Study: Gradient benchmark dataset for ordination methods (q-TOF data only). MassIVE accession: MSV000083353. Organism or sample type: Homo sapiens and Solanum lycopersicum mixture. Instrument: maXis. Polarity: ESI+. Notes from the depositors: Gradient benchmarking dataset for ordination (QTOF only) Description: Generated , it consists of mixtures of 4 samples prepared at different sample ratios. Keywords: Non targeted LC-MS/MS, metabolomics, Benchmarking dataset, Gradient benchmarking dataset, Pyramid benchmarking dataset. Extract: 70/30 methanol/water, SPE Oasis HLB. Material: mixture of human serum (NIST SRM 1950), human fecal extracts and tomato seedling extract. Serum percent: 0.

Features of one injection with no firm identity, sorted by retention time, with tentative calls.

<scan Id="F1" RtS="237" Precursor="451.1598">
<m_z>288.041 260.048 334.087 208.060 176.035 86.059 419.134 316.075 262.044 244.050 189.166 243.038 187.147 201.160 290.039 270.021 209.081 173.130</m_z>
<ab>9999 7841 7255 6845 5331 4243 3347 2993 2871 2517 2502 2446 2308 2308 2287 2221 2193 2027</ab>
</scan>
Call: [M+H]+ of C22H27ClN2O6; best candidate, uncertain: N-acetylamlodipine, CCOC(=O)C1=C(COCCNC(C)=O)NC(C)=C(C(=O)OC)C1c1ccccc1Cl. This scan alone may not settle the call.
Fragment ions: 86.059 C4H8NO+ | 176.035 C9H6NO3+ | 187.147 C14H19+ | 189.166 C14H21+ | 201.160 C10H21N2O2+ | 208.060 C10H10NO4+ | 209.081 C11H13O4+ | 260.048 C14H11ClNO2+ | 288.041 C15H11ClNO3+ | 290.039 C11H13ClNO6+ | 316.075 C17H15ClNO3+ | 419.134 C21H24ClN2O5+ (loss of CH4O)
Ranked candidates for C22H27ClN2O6 [M+H]+: N-acetylamlodipine, CCOC(=O)C1=C(COCCNC(C)=O)NC(C)=C(C(=O)OC)C1c1ccccc1Cl (0.55) | other (0.45)

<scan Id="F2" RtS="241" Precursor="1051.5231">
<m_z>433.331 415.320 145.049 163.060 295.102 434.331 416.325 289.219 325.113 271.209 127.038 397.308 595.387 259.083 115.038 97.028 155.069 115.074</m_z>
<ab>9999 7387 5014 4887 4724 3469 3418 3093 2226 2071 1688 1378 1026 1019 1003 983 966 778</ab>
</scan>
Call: [M+H]+ of C50H82O23; a weak lead is Gitonin, CC1CCC2(OC1)OC1CC3C4CCC5CC(OC6OC(CO)C(OC7OC(CO)C(O)C(OC8OCC(O)C(O)C8O)C7OC7OC(CO)C(O)C(O)C7O)C(O)C6O)C(O)CC5(C)C4CCC3(C)C1C2C or something close to it. Likely class: Steroids and steroid derivatives.
Fragment ions: 97.028 C5H5O2+ | 115.038 C5H7O3+ | 115.074 C6H11O2+ | 127.038 C6H7O3+ | 145.049 C6H9O4+ | 155.069 C8H11O3+ | 163.060 C6H11O5+ | 259.083 C11H15O7+ | 289.219 C19H29O2+ | 295.102 C11H19O9+ | 325.113 C12H21O10+ | 397.308 C27H41O2+ | 415.320 C27H43O3+ | 433.331 C27H45O4+ | 595.387 C33H55O9+

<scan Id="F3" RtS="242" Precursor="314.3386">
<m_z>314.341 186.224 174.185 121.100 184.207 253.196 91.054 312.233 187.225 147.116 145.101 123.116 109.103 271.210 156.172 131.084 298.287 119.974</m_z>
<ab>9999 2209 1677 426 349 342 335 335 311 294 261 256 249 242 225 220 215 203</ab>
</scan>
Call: Ion formula probably C20H44NO+.

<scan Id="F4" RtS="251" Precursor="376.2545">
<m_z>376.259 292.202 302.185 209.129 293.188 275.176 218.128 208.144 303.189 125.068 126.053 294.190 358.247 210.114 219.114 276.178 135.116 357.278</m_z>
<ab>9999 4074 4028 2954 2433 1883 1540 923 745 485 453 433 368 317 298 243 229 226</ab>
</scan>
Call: Ion formula probably C21H34N3O3+.
Fragment ions: 126.053 C6H8NO2+ | 135.116 C10H15+ | 208.144 C11H18N3O+ | 209.129 C11H17N2O2+ | 210.114 C11H16NO3+ | 218.128 C12H16N3O+ | 219.114 C12H15N2O2+ | 275.176 C16H23N2O2+ | 292.202 C16H26N3O2+ (loss of C5H8O) | 302.185 C17H24N3O2+ (loss of C4H10O) | 358.247 C21H32N3O2+ (loss of H2O) | 376.259 precursor
Ranked candidates for C21H33N3O3 [M+H]+: CC(C)(C)C(=O)Nc1cc(NC(=O)C(C)(C)C)cc(NC(=O)C(C)(C)C)c1 (0.43) | CC(C)CC(=O)Nc1cc(NC(=O)C(C)(C)C)cc(NC(=O)C(C)(C)C)c1 (0.04) | other (0.53)

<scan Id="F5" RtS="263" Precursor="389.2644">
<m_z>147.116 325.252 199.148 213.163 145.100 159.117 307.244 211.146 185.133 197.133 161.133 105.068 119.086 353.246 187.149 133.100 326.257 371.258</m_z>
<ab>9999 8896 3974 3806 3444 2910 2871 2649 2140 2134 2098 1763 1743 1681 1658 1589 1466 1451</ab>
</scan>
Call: [M+H]+ of C24H36O4; a weak lead is 3,12-Diketocholanic acid, CC(CCC(=O)O)C1CCC2C3CCC4CC(=O)CCC4(C)C3CC(=O)C12C or something close to it. Likely class: Steroids and steroid derivatives.
Fragment ions: 105.068 C8H9+ | 119.086 C9H11+ | 133.100 C10H13+ | 145.100 C11H13+ | 147.116 C11H15+ | 159.117 C12H15+ | 161.133 C12H17+ | 185.133 C14H17+ | 187.149 C14H19+ | 197.133 C15H17+ | 199.148 C15H19+ | 211.146 C16H19+ | 213.163 C16H21+ | 307.244 C23H31+ (loss of CH6O4) | 325.252 C23H33O+ (loss of CH2O2 + H2O) | 353.246 C24H33O2+ (loss of 2 H2O) | 371.258 C24H35O3+ (loss of H2O)
Ranked candidates for C24H36O4 [M+H]+: 3,12-Diketocholanic acid, CC(CCC(=O)O)C1CCC2C3CCC4CC(=O)CCC4(C)C3CC(=O)C12C (0.40) | 7,12-Dioxo-5beta-cholan-24-oic acid, CC(CCC(=O)O)C1CCC2C3C(=O)CC4CCCCC4(C)C3CC(=O)C12C (0.03) | other (0.57)

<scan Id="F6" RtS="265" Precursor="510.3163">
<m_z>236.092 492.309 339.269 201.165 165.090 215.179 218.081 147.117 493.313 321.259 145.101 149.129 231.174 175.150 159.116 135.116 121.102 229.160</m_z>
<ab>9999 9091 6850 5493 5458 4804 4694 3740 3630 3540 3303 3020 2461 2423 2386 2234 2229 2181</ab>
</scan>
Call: Ion formula probably C31H44NO5+.
Fragment ions: 121.102 C9H13+ | 135.116 C10H15+ | 145.101 C11H13+ | 147.117 C11H15+ | 159.116 C12H15+ | 165.090 C10H13O2+ | 175.150 C13H19+ | 201.165 C15H21+ | 215.179 C16H23+ | 218.081 C12H12NO3+ | 229.160 C16H21O+ | 231.174 C16H23O+ | 236.092 C12H14NO4+ | 321.259 C24H33+ | 339.269 C24H35O+ | 492.309 C31H42NO4+ (loss of H2O)
Ranked candidates for C31H45NO6 [M+H-H2O]+: CC(CCC(=O)Nc1ccc(O)c(C(=O)O)c1)C1CCC2C3CCC4CC(O)CCC4(C)C3CC(O)C12C (in silico) (0.20) | other (0.80)

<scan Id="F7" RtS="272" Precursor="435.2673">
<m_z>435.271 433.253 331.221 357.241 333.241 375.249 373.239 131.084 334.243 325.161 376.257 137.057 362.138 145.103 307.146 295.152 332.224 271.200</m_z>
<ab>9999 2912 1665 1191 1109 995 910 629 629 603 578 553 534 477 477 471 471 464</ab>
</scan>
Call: Ion formula probably C27H40KO2+. This ion alone may not settle the call.

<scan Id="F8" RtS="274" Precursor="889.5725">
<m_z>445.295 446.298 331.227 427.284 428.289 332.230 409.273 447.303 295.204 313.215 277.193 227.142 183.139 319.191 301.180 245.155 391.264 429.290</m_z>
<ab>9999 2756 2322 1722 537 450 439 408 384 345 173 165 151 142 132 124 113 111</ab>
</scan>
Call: Ion formula probably C54H81O10+.
Fragment ions: 331.227 C21H31O3+ | 409.273 C27H37O3+ | 427.284 C27H39O4+ | 445.295 C27H41O5+

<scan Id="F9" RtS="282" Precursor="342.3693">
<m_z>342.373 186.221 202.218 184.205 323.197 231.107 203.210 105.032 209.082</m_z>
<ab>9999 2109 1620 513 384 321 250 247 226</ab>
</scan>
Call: Ion formula probably C22H48NO+.
Fragment ions: 184.205 C12H26N+ | 186.221 C12H28N+ | 202.218 C12H28NO+ | 342.373 precursor

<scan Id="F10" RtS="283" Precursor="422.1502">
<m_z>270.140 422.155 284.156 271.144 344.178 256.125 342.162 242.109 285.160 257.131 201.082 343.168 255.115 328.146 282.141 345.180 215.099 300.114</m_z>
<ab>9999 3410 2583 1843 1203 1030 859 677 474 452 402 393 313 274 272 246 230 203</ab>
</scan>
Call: [M+H]+ of C20H24FN3O4S; a weak lead is CC(C)c1nc(N(C)S(C)(=O)=O)nc(-c2ccc(F)cc2)c1C=CC1OCCO1 or something close to it.
Fragment ions: 201.082 C12H10FN2+ | 344.178 C19H23FN3O2+ (loss of CH2O2S) | 422.155 precursor

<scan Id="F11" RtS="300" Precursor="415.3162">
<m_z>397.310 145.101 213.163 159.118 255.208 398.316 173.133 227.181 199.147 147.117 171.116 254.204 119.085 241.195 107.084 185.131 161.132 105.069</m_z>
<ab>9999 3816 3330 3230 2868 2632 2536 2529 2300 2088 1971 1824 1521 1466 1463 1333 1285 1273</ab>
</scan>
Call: [M+H-2H2O]+ of C27H46O5; probably trihydroxycholestanoic acid, CC(CCCC(C)C1CCC2C3C(O)CC4CC(O)CCC4(C)C3CC(O)C12C)C(=O)O or a near isomer. Likely class: Steroids and steroid derivatives.
Fragment ions: 105.069 C8H9+ | 107.084 C8H11+ | 119.085 C9H11+ | 145.101 C11H13+ | 147.117 C11H15+ | 159.118 C12H15+ | 161.132 C12H17+ | 171.116 C13H15+ | 173.133 C13H17+ | 185.131 C14H17+ | 199.147 C15H19+ | 213.163 C16H21+ | 227.181 C17H23+ | 241.195 C18H25+ | 255.208 C19H27+ | 397.310 C27H41O2+ (loss of H2O)
Ranked candidates for C27H46O5 [M+H-2H2O]+: trihydroxycholestanoic acid, CC(CCCC(C)C1CCC2C3C(O)CC4CC(O)CCC4(C)C3CC(O)C12C)C(=O)O (0.11) | CC(CCCC(C)C1CC(O)C2C3C(O)CC4CC(O)CCC4(C)C3CCC12C)C(=O)O (0.06) | CCC1C(O)C2C(CC(O)C3(C)C(C(C)CC(C)C(=O)O)CCC23)C2(C)CCC(O)CC12 (0.04) | other (0.79)

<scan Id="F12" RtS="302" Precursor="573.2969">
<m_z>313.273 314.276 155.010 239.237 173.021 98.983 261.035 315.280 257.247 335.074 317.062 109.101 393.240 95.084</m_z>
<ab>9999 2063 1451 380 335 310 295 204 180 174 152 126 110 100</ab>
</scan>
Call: Likely the lipid LPI 16:0 (C25H49O12P, [M+H]+).
Fragment ions: 155.010 C3H8O5P+ | 313.273 C19H37O3+

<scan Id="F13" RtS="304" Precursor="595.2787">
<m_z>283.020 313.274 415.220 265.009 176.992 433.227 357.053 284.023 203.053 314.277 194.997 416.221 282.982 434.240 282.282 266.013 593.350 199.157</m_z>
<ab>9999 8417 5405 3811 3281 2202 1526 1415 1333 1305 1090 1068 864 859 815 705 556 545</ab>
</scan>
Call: Likely the lipid LPI 16:0 (C25H49O12P, [M+Na]+).
Fragment ions: 176.992 C3H7NaO5P+ | 313.274 C19H37O3+ | 357.053 C9H19NaO11P+ | 415.220 C19H37NaO6P+

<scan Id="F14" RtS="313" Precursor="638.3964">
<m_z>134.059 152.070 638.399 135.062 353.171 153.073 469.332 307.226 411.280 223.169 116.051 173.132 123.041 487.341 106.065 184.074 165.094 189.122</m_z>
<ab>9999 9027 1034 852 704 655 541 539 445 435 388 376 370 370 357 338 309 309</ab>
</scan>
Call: [M+H]+ of C38H55NO7; a weak lead is CNc1ccccc1C(=O)OC1CC2(C)C(O)CC3(C)C(C(=O)CC4C5(C)CCC(O)C(C)(CO)C5CCC43C)C2CC1(C)C=O or something close to it.
Fragment ions: 134.059 C8H8NO+ | 152.070 C8H10NO2+ | 223.169 C14H23O2+ | 307.226 C19H31O3+ | 353.171 C22H25O4+ | 469.332 C30H45O4+
Ranked candidates for C38H55NO7 [M+H]+: CNc1ccccc1C(=O)OC1CC2(C)C(O)CC3(C)C(C(=O)CC4C5(C)CCC(O)C(C)(CO)C5CCC43C)C2CC1(C)C=O (0.26) | CNc1ccccc1C(=O)OC1CC2(C)C(O)CC3(C)C4(C)CCC5C(C)(CO)C(O)CCC5(C)C4CC4OC43C2CC1(C)C=O (0.18) | other (0.56)

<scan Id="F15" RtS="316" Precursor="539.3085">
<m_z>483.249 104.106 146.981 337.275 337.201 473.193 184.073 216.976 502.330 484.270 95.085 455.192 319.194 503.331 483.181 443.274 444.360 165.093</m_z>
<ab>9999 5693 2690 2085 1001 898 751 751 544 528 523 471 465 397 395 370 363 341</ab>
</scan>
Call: Tentatively the lipid LPS 16:0 (C22H44NO9P, [M+CH3CN+H]+). This ion alone may not settle the call.
Fragment ions: 95.085 C7H11+ | 104.106 C5H14NO+ | 184.073 C5H15NO4P+ | 483.249 C20H40N2O9P+ (loss of C4H8) | 484.270 C21H43NO9P+ (loss of C3H5N)

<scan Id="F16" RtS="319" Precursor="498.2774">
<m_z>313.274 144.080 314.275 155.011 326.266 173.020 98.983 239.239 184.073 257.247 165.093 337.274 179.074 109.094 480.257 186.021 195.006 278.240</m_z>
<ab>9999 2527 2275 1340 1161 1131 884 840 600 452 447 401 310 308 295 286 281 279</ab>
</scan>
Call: Likely the lipid LPS 16:0 (C22H44NO9P, [M+H]+).
Fragment ions: 98.983 H4O4P+ | 144.080 C10H10N+ | 155.011 C3H8O5P+ | 173.020 C3H10O6P+ | 184.073 C5H15NO4P+ | 239.239 C16H31O+ | 257.247 C16H33O2+ | 313.274 C19H37O3+ | 326.266 C19H36NO3+ | 337.274 C21H37O3+

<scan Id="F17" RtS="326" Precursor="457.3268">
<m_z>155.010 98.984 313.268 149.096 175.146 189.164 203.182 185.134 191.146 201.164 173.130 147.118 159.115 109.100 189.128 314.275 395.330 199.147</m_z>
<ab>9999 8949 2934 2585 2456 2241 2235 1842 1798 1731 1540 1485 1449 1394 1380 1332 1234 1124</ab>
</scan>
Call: Ion formula probably C29H45O4+. This scan alone may not settle the call. Much of the strong signal is not assigned to this ion.

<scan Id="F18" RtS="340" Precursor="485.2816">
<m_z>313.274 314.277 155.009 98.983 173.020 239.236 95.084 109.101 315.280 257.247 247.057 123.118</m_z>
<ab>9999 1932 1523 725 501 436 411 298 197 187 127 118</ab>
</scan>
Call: Tentatively the lipid LPG 16:0 (C22H45O9P, [M+H]+).
Fragment ions: 95.084 C7H11+ | 98.983 H4O4P+ | 155.009 C3H8O5P+ | 173.020 C3H10O6P+ | 239.236 C16H31O+ | 313.274 C19H37O3+

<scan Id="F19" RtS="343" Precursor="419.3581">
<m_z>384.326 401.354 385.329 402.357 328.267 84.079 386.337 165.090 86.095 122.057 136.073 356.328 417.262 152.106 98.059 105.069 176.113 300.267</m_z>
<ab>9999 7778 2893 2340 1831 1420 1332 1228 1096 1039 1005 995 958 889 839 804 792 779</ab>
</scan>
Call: Ion formula probably C26H47N2O2+.
Fragment ions: 84.079 C5H10N+ | 86.095 C5H12N+ | 98.059 C5H8NO+ | 105.069 C8H9+ | 152.106 C9H14NO+ | 165.090 C10H13O2+ | 300.267 C21H34N+ | 356.328 C25H42N+ (loss of CH5NO2) | 384.326 C26H42NO+ (loss of H2O + NH3) | 401.354 C26H45N2O+ (loss of H2O)

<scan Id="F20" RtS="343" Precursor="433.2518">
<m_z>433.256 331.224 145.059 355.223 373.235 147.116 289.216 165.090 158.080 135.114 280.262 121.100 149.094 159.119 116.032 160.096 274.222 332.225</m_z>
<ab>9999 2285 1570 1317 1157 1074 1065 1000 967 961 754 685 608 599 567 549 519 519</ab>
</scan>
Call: Ion formula probably C23H38NaO6+. This scan alone may not settle the call.
Fragment ions: 149.094 C8H14NaO+ | 159.119 C12H15+ | 373.235 C21H34NaO4+ (loss of C2H4O2) | 433.256 precursor

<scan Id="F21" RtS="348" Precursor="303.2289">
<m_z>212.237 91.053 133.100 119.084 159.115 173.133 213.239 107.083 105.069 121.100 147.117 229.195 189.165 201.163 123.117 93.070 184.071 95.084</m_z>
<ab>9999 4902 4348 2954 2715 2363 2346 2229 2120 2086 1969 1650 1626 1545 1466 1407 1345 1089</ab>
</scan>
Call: Ion formula C20H31O2+; adduct and structure open.
Fragment ions: 91.053 C7H7+ | 93.070 C7H9+ | 95.084 C7H11+ | 105.069 C8H9+ | 119.084 C9H11+ | 121.100 C9H13+ | 123.117 C9H15+ | 133.100 C10H13+ | 147.117 C11H15+ | 159.115 C12H15+ | 173.133 C13H17+ | 189.165 C14H21+ | 201.163 C15H21+ | 229.195 C17H25+ (loss of C3H6O2)

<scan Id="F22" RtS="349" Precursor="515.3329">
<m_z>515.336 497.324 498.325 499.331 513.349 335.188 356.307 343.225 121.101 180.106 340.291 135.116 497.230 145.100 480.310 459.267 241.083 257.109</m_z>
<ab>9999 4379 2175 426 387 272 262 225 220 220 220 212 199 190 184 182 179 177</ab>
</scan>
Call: Ion formula probably C29H48NaO6+. This scan alone may not settle the call.
Fragment ions: 121.101 C9H13+ | 135.116 C10H15+ | 335.188 C19H27O5+ | 459.267 C25H40NaO6+ (loss of C4H8) | 497.324 C29H46NaO5+ (loss of H2O) | 515.336 precursor

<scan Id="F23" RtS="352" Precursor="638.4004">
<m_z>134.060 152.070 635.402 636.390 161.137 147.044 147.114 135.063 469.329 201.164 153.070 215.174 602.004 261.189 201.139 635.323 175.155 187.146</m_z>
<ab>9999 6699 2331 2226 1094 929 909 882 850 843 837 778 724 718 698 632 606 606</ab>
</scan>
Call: Ion C38H56NO7+, likely [M+H]+ of C38H55NO7; structure open. This scan alone may not settle the call.
Fragment ions: 134.060 C8H8NO+ | 147.044 C9H7O2+ | 152.070 C8H10NO2+ | 187.146 C14H19+ | 201.164 C15H21+ | 469.329 C30H45O4+
Ranked candidates for C38H55NO7 [M+H]+: CNc1ccccc1C(=O)OC1CC2(C)C(O)CC3(C)C(C(=O)CC4C5(C)CCC(O)C(C)(CO)C5CCC43C)C2CC1(C)C=O (0.32) | CNc1ccccc1C(=O)OC1CC2(C)C(O)CC3(C)C4(C)CCC5C(C)(CO)C(O)CCC5(C)C4CC4OC43C2CC1(C)C=O (0.13) | other (0.55)

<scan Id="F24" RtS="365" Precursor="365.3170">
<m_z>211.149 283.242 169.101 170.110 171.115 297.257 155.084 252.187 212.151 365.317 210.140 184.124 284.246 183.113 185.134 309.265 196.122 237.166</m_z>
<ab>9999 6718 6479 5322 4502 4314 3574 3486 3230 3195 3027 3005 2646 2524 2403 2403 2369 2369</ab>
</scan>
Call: Ion formula probably C27H41+.
Fragment ions: 155.084 C12H11+ | 169.101 C13H13+ | 171.115 C13H15+ | 185.134 C14H17+ | 211.149 C16H19+ | 237.166 C18H21+ | 283.242 C21H31+ (loss of C6H10) | 297.257 C22H33+ (loss of C5H8) | 365.317 precursor
Ranked candidates: Cc1cc2c(c3c1C(C(C)CCCC(C)C)CC3)CCC1CC(O)CCC21C as [M+H-H2O]+ (0.09) | Cc1c2c(cc3c1CCC1(C)C3CCC1C(C)CCCC(C)C)C=CCC2 as [M+H]+ (0.05) | other (0.86)

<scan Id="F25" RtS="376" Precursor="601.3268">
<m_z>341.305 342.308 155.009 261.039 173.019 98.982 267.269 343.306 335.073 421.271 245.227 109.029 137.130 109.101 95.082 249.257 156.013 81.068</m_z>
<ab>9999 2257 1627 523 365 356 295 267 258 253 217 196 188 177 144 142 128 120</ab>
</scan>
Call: Tentatively the lipid LPI 18:0 (C27H53O12P, [M+H]+).
Fragment ions: 155.009 C3H8O5P+ | 341.305 C21H41O3+
